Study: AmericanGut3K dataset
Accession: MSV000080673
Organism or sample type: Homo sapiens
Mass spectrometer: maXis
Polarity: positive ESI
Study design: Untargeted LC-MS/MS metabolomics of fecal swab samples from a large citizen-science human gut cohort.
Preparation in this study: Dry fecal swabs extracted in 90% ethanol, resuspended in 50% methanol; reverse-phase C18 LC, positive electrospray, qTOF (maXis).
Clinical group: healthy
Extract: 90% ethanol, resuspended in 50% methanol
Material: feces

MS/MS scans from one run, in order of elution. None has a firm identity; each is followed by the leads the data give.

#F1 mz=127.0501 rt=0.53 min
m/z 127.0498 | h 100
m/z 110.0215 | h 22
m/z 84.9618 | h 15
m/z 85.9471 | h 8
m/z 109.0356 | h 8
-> The ion is C5H7N2O2+. This scan alone may not settle the call.

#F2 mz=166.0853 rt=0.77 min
m/z 120.0804 | h 100 | ion C8H10N+ (loss of CH2O2)
m/z 166.0854 | h 56 | ion precursor
m/z 149.0587 | h 11 | ion C9H9O2+ (loss of NH3)
m/z 125.9850 | h 10
m/z 84.9561 | h 10
m/z 143.9942 | h 7
m/z 121.0822 | h 7
m/z 154.0511 | h 6
m/z 125.0700 | h 5
m/z 122.1263 | h 4
m/z 121.0642 | h 4 | ion C8H9O+ (loss of CH3NO)
m/z 124.0841 | h 4
m/z 152.9643 | h 4
m/z 142.9684 | h 4
m/z 106.9600 | h 3
-> [M+H]+ of C9H11NO2; best candidate, uncertain: Phenylalanine, NC(Cc1ccccc1)C(=O)O. This scan alone may not settle the call. (p = 0.61).
Structure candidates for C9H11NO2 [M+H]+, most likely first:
Phenylalanine, NC(Cc1ccccc1)C(=O)O 61%
other 39%

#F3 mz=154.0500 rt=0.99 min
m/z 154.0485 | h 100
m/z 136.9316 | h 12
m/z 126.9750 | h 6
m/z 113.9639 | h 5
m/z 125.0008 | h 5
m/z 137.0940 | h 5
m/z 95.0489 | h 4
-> Ion formula probably C7H8NO3+.

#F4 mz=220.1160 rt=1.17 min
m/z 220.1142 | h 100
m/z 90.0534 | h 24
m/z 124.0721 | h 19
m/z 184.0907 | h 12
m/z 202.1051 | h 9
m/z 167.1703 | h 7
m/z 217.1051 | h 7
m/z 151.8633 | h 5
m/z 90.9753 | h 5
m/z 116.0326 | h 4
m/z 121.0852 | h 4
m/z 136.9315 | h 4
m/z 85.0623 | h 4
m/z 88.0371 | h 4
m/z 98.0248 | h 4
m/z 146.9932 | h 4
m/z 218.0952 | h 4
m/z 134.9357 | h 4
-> Precursor loses H2O to 202.1051. Low-mass fragments fit 121.0852 C5H13O3+.

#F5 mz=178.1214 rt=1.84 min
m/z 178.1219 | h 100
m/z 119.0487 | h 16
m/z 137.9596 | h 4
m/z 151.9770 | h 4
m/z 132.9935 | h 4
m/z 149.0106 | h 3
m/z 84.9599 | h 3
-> Ion formula probably C11H16NO+. This scan alone may not settle the call.

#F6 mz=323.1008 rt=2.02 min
m/z 277.0958 | h 100 | ion C17H13N2O2+ (loss of CH2O2)
m/z 145.0188 | h 22
m/z 207.0571 | h 20
m/z 233.0660 | h 17
m/z 251.0754 | h 12
m/z 163.0355 | h 10
m/z 202.0844 | h 8
m/z 225.0600 | h 8
m/z 233.9898 | h 7
m/z 80.0461 | h 7
m/z 127.9794 | h 7
m/z 297.0464 | h 7
m/z 237.0128 | h 6
m/z 278.0996 | h 6
m/z 316.8933 | h 6
m/z 312.0002 | h 6
m/z 161.0095 | h 6
m/z 305.0356 | h 6
m/z 208.0571 | h 5
m/z 238.0321 | h 5
m/z 304.2932 | h 5
m/z 246.9192 | h 5
m/z 259.0755 | h 5
m/z 276.0909 | h 5
m/z 85.0262 | h 5
m/z 189.0372 | h 5
m/z 171.0376 | h 4
m/z 268.8421 | h 4
m/z 201.1002 | h 3
-> Ion formula probably C18H15N2O4+. This scan alone may not settle the call. (p = 0.71)

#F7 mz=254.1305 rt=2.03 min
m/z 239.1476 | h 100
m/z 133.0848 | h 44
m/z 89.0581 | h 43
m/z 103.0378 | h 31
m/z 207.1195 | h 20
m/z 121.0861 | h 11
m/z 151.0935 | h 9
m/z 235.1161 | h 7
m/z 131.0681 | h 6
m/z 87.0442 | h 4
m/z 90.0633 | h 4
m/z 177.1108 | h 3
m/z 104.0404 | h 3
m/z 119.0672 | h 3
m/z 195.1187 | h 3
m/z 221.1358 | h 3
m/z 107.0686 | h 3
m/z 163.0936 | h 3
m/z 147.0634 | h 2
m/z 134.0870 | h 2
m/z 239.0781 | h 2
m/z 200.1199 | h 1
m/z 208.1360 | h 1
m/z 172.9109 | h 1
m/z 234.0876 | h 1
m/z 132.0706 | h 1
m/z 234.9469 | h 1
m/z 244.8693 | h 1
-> Not annotated.

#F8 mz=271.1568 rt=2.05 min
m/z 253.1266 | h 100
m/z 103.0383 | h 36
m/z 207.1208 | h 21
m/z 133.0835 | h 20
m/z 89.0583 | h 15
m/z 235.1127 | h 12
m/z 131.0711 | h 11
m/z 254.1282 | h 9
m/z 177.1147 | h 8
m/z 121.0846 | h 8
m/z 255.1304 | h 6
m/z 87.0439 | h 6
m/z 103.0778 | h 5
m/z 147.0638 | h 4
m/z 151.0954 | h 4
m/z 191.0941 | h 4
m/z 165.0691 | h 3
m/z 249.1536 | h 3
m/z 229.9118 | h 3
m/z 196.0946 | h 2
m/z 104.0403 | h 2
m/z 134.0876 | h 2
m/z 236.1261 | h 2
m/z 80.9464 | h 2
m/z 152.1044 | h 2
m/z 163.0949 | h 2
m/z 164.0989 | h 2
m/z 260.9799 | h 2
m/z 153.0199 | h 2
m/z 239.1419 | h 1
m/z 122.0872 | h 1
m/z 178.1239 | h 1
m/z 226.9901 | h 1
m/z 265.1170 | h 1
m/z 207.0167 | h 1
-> Not annotated.

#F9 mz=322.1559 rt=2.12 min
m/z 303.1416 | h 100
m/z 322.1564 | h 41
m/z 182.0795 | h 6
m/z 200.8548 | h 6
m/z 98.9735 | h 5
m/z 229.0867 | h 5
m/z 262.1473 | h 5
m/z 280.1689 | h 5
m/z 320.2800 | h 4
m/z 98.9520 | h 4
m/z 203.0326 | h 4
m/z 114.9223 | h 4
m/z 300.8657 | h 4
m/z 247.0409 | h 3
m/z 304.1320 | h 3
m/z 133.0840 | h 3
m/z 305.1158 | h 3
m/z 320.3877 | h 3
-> Ion formula probably C19H20N3O2+. This scan alone may not settle the call.

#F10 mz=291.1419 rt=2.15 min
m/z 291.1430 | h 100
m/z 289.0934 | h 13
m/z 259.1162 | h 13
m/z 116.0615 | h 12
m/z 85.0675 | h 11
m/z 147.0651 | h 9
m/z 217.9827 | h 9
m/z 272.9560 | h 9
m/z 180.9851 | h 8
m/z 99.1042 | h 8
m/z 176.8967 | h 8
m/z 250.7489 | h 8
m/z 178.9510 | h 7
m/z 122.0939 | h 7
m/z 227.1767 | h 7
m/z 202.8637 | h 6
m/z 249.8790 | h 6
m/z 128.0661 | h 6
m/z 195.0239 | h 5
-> Ion formula probably C16H20NO4+. What was isolated is the M+1 isotope of that ion.

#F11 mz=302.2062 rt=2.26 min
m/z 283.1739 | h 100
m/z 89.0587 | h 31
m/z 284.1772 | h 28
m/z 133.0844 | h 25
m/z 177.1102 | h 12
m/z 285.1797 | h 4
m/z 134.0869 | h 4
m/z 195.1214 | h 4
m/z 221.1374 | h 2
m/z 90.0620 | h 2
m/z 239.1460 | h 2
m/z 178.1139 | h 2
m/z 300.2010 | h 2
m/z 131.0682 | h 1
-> Reads as magnesium adduct ion (MgC16H31O2Na+). (p = 0.53)

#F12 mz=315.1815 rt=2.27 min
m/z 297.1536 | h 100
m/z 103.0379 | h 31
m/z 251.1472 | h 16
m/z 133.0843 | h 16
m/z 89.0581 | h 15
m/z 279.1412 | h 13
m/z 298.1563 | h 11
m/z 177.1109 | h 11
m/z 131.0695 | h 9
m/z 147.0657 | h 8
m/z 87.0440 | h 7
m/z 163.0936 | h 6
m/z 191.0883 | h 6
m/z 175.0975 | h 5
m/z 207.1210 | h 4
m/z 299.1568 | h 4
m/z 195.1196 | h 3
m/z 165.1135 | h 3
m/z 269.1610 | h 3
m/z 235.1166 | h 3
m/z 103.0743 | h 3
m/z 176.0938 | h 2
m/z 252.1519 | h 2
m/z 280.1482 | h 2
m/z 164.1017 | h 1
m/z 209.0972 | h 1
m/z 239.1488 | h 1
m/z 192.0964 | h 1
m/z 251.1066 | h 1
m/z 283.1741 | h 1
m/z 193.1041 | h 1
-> Reads as magnesium adduct ion (MgC15H31O3S+). (p = 0.50)

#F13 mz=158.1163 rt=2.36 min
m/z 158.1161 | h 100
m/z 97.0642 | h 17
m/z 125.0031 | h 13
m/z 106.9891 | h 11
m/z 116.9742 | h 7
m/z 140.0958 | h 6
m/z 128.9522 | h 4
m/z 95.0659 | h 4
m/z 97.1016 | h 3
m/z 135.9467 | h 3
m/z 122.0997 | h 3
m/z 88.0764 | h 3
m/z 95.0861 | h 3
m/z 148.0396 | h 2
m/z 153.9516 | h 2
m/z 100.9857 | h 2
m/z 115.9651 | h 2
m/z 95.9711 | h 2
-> The ion is C8H16NO2+. This scan alone may not settle the call.

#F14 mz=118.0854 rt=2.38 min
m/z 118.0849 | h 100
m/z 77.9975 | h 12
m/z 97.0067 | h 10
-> Ion formula probably C5H12NO2+. This scan alone may not settle the call.

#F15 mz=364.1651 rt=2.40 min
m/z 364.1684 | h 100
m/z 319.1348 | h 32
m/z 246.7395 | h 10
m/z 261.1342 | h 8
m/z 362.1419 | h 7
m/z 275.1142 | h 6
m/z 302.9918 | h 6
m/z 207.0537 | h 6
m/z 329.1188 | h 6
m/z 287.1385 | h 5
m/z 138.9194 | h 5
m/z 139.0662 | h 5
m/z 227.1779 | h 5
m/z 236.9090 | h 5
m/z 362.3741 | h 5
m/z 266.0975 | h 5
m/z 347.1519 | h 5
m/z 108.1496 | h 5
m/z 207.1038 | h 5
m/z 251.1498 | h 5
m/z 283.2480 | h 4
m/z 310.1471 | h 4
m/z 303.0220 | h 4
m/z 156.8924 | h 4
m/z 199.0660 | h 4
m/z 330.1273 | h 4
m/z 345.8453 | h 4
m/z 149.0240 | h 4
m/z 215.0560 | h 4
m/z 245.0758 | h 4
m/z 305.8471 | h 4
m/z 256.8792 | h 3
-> Ion formula probably C21H22N3O3+.

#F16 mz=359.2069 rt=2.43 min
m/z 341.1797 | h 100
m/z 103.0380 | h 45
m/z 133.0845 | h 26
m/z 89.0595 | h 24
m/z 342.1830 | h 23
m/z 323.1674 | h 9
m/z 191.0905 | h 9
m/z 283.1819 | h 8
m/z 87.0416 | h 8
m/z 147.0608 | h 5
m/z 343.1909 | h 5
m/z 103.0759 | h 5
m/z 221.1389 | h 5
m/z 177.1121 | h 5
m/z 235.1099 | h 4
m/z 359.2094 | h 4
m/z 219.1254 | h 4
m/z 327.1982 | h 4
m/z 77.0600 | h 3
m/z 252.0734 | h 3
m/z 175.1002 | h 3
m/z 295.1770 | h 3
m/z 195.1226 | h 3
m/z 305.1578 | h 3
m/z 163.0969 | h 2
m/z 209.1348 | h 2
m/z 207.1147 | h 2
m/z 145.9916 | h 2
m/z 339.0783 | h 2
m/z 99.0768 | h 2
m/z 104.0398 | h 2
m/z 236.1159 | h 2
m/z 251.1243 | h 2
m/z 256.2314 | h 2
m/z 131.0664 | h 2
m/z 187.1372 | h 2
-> Reads as magnesium adduct ion (MgC17H35O4S+). (p = 0.81)
